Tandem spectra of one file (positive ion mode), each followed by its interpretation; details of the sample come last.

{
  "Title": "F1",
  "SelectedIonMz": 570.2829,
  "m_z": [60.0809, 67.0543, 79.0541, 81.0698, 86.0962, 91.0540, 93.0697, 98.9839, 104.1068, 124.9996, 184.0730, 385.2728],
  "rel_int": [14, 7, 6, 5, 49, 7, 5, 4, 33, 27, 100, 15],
  "ann": ["C3H10N+", "C5H7+", "C6H7+", "C6H9+", "C5H12N+", "C7H7+", "C7H9+", "H4O4P+", "C5H14NO+", "C2H6O4P+", "C5H15NO4P+", "C25H37O3+ loss of C3H8NO6P"]
}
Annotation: Tentatively the lipid LPS 22:6 (C28H44NO9P, [M+H]+). This scan alone may not settle the call. Eluted at 444 s.

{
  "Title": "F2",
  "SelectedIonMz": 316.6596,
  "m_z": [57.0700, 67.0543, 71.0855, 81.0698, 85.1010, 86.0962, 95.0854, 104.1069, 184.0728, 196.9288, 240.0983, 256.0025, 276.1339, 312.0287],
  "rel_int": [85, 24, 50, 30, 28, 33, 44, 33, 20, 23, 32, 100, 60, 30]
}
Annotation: By mass alone: 104.1069 C5H14NO+, 95.0854 C7H11+, 86.0962 C5H12N+, 85.1010 C6H13+, 81.0698 C6H9+, 71.0855 C5H11+, 67.0543 C5H7+, 57.0700 C4H9+. Often a marker: 104.1069 (choline); isomers are possible. Eluted at 455 s.

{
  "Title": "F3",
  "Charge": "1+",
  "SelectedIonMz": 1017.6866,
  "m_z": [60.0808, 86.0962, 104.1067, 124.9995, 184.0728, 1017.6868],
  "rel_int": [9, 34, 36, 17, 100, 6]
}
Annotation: By mass alone: 104.1067 C5H14NO+, 86.0962 C5H12N+, 60.0808 C3H10N+. Often a marker: 104.1067 (choline); isomers are possible. Eluted at 457 s.

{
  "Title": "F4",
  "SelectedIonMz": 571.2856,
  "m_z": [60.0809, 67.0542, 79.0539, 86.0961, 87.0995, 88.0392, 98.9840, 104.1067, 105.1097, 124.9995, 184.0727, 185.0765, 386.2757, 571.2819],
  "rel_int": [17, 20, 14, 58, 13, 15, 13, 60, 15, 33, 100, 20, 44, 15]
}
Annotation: Tentatively the lipid LPS 22:6 (C28H44NO9P, [M+H]+). What was isolated is the M+1 isotope of that ion. Eluted at 447 s.

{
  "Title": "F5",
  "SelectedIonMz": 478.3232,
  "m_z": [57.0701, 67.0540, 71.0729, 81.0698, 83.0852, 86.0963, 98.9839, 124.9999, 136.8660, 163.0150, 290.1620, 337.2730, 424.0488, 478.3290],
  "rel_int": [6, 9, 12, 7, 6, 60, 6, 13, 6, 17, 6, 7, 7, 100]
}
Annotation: By mass alone: 86.0963 C5H12N+, 83.0852 C6H11+, 81.0698 C6H9+, 67.0540 C5H7+, 57.0701 C4H9+. Often a marker: 86.0963 (leucine or isoleucine immonium); isomers are possible. Eluted at 455 s.

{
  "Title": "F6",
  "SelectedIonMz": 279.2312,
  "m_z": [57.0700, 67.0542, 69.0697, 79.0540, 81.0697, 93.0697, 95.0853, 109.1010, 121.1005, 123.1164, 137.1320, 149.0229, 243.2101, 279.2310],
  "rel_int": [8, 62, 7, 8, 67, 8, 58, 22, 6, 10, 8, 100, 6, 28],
  "ann": ["C4H9+", "C5H7+", "C5H9+", "C6H7+", "C6H9+ loss of C12H22O2", "C7H9+ loss of C11H22O2", "C7H11+ loss of C11H20O2", "C8H13+ loss of C10H18O2", "C9H13+ loss of C9H18O2", "C9H15+ loss of C9H16O2", "C10H17+ loss of C8H14O2", "", "C18H27+ loss of 2 H2O", "C18H31O2+ precursor"]
}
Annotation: Composition C18H31O2+; not identified further. Likely class: Fatty Acyls. Eluted at 439 s.

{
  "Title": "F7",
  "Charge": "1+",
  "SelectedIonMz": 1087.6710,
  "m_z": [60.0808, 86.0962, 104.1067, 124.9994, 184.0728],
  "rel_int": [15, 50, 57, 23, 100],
  "ann": ["C3H10N+", "C5H12N+", "C5H14NO+", "C2H6O4P+", "C5H15NO4P+"]
}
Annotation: Probably LPC 20:4, C28H50NO7P, as [2M+H]+. Another ion of the same compound would help confirm this. Eluted at 440 s.

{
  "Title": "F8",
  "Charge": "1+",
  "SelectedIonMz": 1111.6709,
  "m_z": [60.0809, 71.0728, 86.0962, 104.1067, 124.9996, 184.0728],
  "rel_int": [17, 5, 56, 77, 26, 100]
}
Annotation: By mass alone: 104.1067 C5H14NO+, 86.0962 C5H12N+, 60.0809 C3H10N+. Often a marker: 104.1067 (choline); isomers are possible. Eluted at 440 s.

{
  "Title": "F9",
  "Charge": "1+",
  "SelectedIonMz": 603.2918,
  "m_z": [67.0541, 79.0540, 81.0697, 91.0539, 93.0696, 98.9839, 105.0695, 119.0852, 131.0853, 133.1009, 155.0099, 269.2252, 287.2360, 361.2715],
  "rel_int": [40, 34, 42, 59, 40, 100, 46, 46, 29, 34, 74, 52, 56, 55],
  "ann": ["C5H7+", "C6H7+", "C6H9+", "C7H7+", "C7H9+", "H4O4P+", "C8H9+", "C9H11+", "C10H11+", "C10H13+", "C3H8O5P+", "C20H29+", "C20H31O+", "C23H37O3+"]
}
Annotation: Best ion formula, uncertain: C29H48O11P+. Eluted at 449 s.

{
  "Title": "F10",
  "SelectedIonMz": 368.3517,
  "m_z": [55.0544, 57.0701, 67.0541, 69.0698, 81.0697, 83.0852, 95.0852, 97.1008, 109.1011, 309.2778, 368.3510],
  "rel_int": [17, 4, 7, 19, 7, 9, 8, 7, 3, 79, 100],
  "ann": ["C4H7+", "C4H9+", "C5H7+", "C5H9+", "C6H9+", "C6H11+", "C7H11+", "C7H13+", "C8H13+", "C20H37O2+ loss of C3H9N", "C23H46NO2+ precursor"]
}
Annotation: Tentatively the lipid FA 18:1 ester of choline (C23H46NO2, [M]+). Eluted at 451 s.

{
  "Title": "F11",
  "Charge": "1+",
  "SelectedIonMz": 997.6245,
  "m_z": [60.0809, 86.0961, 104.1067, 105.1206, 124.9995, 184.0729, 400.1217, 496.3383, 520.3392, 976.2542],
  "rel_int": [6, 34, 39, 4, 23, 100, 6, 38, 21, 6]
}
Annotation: By mass alone: 104.1067 C5H14NO+, 86.0961 C5H12N+, 60.0809 C3H10N+. Often a marker: 104.1067 (choline); isomers are possible. Eluted at 446 s.

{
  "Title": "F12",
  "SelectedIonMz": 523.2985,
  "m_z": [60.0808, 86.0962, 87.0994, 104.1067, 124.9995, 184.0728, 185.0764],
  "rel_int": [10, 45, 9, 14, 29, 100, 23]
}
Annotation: Candidate ion formulas, none certain: C25H44N2NaO8+ (score 0.45, explains 85%). By mass alone: 104.1067 C5H14NO+, 86.0962 C5H12N+, 60.0808 C3H10N+. Eluted at 454 s.

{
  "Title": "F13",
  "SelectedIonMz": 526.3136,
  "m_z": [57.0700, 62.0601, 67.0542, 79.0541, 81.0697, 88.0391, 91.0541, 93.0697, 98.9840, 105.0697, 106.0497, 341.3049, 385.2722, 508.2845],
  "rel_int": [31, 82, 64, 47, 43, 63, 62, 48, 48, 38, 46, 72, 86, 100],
  "ann": ["C4H9+", "C2H8NO+", "C5H7+", "C6H7+", "C6H9+", "C3H6NO2+", "C7H7+", "C7H9+", "H4O4P+", "C8H9+", "C3H8NO3+", "C21H41O3+ loss of C3H8NO6P", "", ""]
}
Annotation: Composition C24H49NO9P+; not identified further. Likely class: Glycerophospholipids. Eluted at 445 s.

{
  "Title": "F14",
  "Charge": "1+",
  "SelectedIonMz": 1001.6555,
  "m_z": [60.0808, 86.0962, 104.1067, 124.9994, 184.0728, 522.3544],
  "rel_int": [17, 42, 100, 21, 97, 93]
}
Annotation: By mass alone: 104.1067 C5H14NO+, 86.0962 C5H12N+, 60.0808 C3H10N+. Often a marker: 104.1067 (choline); isomers are possible. Eluted at 463 s.

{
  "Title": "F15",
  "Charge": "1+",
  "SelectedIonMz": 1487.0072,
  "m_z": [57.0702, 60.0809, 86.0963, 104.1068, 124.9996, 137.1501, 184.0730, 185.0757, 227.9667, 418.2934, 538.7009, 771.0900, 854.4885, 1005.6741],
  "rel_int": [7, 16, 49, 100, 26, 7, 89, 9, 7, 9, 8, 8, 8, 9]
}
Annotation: By mass alone: 104.1068 C5H14NO+, 86.0963 C5H12N+, 60.0809 C3H10N+, 57.0702 C4H9+. Often a marker: 104.1068 (choline); isomers are possible. Eluted at 455 s.

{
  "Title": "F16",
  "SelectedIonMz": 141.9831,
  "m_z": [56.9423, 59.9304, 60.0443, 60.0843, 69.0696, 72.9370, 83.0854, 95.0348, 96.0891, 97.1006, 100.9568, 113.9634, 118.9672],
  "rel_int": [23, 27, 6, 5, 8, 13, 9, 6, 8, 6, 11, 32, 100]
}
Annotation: Likely inorganic or metal-containing ion. Eluted at 444 s.

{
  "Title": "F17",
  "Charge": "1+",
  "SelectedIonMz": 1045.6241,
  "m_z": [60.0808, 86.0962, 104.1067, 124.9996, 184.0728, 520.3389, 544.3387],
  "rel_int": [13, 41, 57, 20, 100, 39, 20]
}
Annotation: By mass alone: 104.1067 C5H14NO+, 86.0962 C5H12N+, 60.0808 C3H10N+. Often a marker: 104.1067 (choline); isomers are possible. Eluted at 440 s.

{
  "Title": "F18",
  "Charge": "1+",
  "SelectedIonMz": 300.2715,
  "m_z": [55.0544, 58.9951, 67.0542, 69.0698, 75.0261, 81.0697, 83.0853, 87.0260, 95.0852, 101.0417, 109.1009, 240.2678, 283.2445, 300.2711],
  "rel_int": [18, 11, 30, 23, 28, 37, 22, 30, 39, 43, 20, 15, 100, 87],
  "ann": ["C4H7+", "C2H3S+", "C5H7+", "C5H9+", "C3H7S+", "C6H9+", "C6H11+", "C4H7S+", "C7H11+", "C5H9S+ loss of C13H29N", "C8H13+ loss of C10H25NS", "C16H34N+ loss of C2H4S", "C18H35S+ loss of NH3", "C18H38NS+ precursor"]
}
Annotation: Likely formula C18H37NS ([M+H]+, ion C18H38NS+). Eluted at 454 s.

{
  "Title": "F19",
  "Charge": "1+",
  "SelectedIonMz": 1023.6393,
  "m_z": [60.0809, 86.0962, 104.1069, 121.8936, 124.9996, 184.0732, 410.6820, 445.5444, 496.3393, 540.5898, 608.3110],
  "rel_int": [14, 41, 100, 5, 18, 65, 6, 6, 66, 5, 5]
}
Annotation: By mass alone: 104.1069 C5H14NO+, 86.0962 C5H12N+, 60.0809 C3H10N+. Often a marker: 104.1069 (choline); isomers are possible. Eluted at 455 s.

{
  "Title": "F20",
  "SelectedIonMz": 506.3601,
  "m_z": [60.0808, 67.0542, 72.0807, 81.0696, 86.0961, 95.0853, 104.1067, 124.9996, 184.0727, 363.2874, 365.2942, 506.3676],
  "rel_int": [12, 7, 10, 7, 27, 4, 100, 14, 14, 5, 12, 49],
  "ann": ["C3H10N+", "C5H7+", "C4H10N+", "C6H9+", "C5H12N+", "C7H11+", "C5H14NO+", "C2H6O4P+", "C5H15NO4P+", "C23H39O3+ loss of C3H14NO3P", "", ""]
}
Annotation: Probably LPC O-18:2, C26H52NO6P, as [M+H]+. Eluted at 450 s.

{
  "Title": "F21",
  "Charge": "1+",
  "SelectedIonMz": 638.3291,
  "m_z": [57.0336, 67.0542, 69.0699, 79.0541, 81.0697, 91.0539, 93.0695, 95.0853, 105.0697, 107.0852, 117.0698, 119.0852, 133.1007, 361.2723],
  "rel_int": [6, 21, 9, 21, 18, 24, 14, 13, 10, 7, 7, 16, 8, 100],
  "ann": ["C3H5O+", "C5H7+", "C5H9+", "C6H7+", "C6H9+", "C7H7+", "C7H9+", "C7H11+", "C8H9+", "C8H11+", "C9H9+", "C9H11+", "C10H13+", "C23H37O3+"]
}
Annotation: Tentatively the lipid LPI 20:4 (C29H49O12P, [M+NH4]+). Eluted at 450 s.

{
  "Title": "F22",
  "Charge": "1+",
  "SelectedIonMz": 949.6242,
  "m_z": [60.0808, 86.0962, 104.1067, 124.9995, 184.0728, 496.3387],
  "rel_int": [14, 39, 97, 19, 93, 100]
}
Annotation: By mass alone: 104.1067 C5H14NO+, 86.0962 C5H12N+, 60.0808 C3H10N+. Often a marker: 104.1067 (choline); isomers are possible. Eluted at 453 s.

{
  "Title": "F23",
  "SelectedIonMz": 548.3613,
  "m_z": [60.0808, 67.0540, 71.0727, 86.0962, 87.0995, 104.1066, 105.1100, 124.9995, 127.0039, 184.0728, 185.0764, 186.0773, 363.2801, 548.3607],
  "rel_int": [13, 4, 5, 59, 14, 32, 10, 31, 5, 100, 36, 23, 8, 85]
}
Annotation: By mass alone: 104.1066 C5H14NO+, 86.0962 C5H12N+, 60.0808 C3H10N+. Often a marker: 104.1066 (choline); isomers are possible. Eluted at 451 s.

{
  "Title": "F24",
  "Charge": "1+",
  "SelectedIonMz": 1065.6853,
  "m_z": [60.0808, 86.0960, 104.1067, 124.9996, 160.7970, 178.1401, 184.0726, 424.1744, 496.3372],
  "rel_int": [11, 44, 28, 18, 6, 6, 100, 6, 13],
  "ann": ["C3H10N+", "C5H12N+", "C5H14NO+", "", "", "", "", "C24H26NO6+", ""]
}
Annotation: Probably LPC 18:1, C26H52NO7P, as [2M+Na]+. Another ion of the same compound would help confirm this. Eluted at 448 s.

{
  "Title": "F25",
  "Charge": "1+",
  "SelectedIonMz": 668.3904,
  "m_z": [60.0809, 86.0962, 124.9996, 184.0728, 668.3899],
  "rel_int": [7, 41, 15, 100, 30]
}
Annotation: Candidate ion formulas, none certain: C35H59NO9P+ (score 0.29, explains 81%). By mass alone: 86.0962 C5H12N+, 60.0809 C3H10N+. Eluted at 448 s.

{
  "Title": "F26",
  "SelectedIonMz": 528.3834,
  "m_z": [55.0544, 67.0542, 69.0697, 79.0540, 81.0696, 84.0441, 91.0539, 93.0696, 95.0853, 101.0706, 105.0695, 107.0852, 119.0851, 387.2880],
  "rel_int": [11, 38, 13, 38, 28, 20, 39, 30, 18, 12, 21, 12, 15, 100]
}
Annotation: Likely formula C27H50N4O6 ([M+H]+, ion C27H51N4O6+). Likely class: Carboxylic acids and derivatives. What was isolated is the M+1 isotope of that ion. Eluted at 449 s.

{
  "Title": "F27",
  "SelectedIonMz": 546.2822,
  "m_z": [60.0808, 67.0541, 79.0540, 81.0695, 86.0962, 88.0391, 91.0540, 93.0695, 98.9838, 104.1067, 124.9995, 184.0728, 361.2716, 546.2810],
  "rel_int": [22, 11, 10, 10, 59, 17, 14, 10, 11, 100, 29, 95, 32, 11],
  "ann": ["C3H10N+", "C5H7+", "C6H7+", "C6H9+", "C5H12N+", "C3H6NO2+", "C7H7+", "C7H9+", "H4O4P+", "C5H14NO+", "C2H6O4P+", "C5H15NO4P+", "C23H37O3+ loss of C3H8NO6P", "C26H45NO9P+ precursor"]
}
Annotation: Tentatively the lipid LPS 20:4 (C26H44NO9P, [M+H]+). This scan alone may not settle the call. Eluted at 460 s.

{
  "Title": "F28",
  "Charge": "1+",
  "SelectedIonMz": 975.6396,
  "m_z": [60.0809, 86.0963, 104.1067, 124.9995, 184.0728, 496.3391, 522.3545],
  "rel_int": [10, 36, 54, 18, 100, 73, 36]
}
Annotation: By mass alone: 104.1067 C5H14NO+, 86.0963 C5H12N+, 60.0809 C3H10N+. Often a marker: 104.1067 (choline); isomers are possible. Eluted at 456 s.

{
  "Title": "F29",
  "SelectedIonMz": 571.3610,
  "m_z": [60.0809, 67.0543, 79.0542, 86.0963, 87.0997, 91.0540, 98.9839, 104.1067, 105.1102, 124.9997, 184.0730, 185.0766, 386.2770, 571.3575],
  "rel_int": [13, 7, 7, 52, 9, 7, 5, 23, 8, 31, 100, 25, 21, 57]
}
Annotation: By mass alone: 104.1067 C5H14NO+, 91.0540 C7H7+, 86.0963 C5H12N+, 79.0542 C6H7+, 67.0543 C5H7+, 60.0809 C3H10N+. Often a marker: 104.1067 (choline); isomers are possible. Eluted at 443 s.

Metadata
Organism or sample type: Mus musculus
MS platform: Q Exactive
Dataset: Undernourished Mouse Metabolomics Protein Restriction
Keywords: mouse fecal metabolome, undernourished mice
